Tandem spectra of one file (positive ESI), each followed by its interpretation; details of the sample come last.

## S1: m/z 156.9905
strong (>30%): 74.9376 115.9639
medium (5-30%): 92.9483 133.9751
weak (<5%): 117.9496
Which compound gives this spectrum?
Reads as inorganic or metal-containing ion. Confidence 0.80. Elutes at 9.6 min.

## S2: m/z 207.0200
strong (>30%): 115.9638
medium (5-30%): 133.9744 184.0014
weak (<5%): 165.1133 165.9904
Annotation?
Reads as inorganic or metal-containing ion. A better scan would help confirm this. Confidence 0.78. Elutes at 9.5 min.

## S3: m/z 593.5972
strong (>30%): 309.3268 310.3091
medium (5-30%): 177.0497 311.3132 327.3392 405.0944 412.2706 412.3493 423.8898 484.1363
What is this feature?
Ion C38H77N2O2+, likely [M+H]+ of C38H76N2O2; structure open. A better scan would help confirm this. Confidence 0.73. Elutes at 9.4 min.
Assigned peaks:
- 309.3268 = C20H41N2+
- 310.3091 = C20H40NO+
Ranked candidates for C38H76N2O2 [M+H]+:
- 0.46 CCCCCCCCCCCCCCCCCC(=O)NCCNC(=O)CCCCCCCCCCCCCCCCC
- 0.23 CC(C)CCCCCCCCCCCCCCC(=O)NCCNC(=O)CCCCCCCCCCCCCCC(C)C
- 0.31 not listed

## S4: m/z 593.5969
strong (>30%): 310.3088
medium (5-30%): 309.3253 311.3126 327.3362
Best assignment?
[M+H]+ of C38H76N2O2; probably CCCCCCCCCCCCCCCCCC(=O)NCCNC(=O)CCCCCCCCCCCCCCCCC or a near isomer. Confidence 0.75. Elutes at 9.6 min.
Assigned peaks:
- 309.3253 = C20H41N2+
- 310.3088 = C20H40NO+
- 327.3362 = C20H43N2O+
Ranked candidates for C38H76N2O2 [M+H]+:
- 0.75 CCCCCCCCCCCCCCCCCC(=O)NCCNC(=O)CCCCCCCCCCCCCCCCC
- 0.25 not listed

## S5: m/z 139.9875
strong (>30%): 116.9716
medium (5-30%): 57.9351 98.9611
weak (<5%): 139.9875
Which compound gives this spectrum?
Reads as inorganic or metal-containing ion. Confidence 0.80. Elutes at 9.6 min.

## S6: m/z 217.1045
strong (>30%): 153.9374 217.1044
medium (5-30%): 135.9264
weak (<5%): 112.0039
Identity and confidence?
Reads as inorganic or metal-containing ion. A better scan would help confirm this. Confidence 0.78. Elutes at 9.6 min.

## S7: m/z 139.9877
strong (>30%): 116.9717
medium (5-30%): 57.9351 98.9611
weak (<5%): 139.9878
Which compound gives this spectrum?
Reads as inorganic or metal-containing ion. Confidence 0.80. Elutes at 9.4 min.

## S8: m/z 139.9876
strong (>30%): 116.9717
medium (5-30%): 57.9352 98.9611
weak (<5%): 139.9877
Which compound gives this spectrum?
Reads as inorganic or metal-containing ion. Confidence 0.80. Elutes at 9.7 min.

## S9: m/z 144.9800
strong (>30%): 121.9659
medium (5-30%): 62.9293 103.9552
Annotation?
Reads as inorganic or metal-containing ion. A better scan would help confirm this. Confidence 0.75. Elutes at 9.8 min.

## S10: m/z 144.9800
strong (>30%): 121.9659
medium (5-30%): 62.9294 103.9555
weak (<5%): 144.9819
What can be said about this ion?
Reads as inorganic or metal-containing ion. A better scan would help confirm this. Confidence 0.76. Elutes at 9.6 min.

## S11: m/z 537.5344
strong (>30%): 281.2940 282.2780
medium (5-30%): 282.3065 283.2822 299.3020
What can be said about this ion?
Tentatively N-[2-(hexadecanoylamino)ethyl]hexadecanamide, CCCCCCCCCCCCCCCC(=O)NCCNC(=O)CCCCCCCCCCCCCCC or a related isomer (C34H68N2O2, [M+H]+). Confidence 0.68. Elutes at 9.4 min.
Assigned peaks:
- 281.2940 = C18H37N2+
- 282.2780 = C18H36NO+
Ranked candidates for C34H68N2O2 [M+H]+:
- 0.68 N-[2-(hexadecanoylamino)ethyl]hexadecanamide, CCCCCCCCCCCCCCCC(=O)NCCNC(=O)CCCCCCCCCCCCCCC
- 0.32 not listed

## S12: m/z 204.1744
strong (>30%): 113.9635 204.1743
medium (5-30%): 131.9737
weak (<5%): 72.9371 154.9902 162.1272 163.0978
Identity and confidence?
Best ion formula, uncertain: C14H22N+. A better scan would help confirm this. Elutes at 9.5 min.

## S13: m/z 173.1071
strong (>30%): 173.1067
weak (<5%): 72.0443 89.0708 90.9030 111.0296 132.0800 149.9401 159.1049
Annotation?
Composition C11H13N2+; not identified further. A better scan would help confirm this. Elutes at 9.5 min.

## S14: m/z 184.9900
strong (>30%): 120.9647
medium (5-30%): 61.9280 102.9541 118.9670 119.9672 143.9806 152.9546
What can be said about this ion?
Reads as inorganic or metal-containing ion. Confidence 0.80. Elutes at 9.5 min.

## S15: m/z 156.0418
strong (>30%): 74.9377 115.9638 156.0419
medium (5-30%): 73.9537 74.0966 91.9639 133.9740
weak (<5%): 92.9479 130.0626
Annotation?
Reads as inorganic or metal-containing ion. Confidence 0.80. Elutes at 9.6 min.

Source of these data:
Source: Rattus
MS platform: Q Exactive
Preparation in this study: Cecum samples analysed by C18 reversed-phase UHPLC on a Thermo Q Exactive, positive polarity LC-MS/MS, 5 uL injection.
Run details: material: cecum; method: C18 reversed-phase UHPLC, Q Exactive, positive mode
Dataset: SEED - Rat Cecum
Accession: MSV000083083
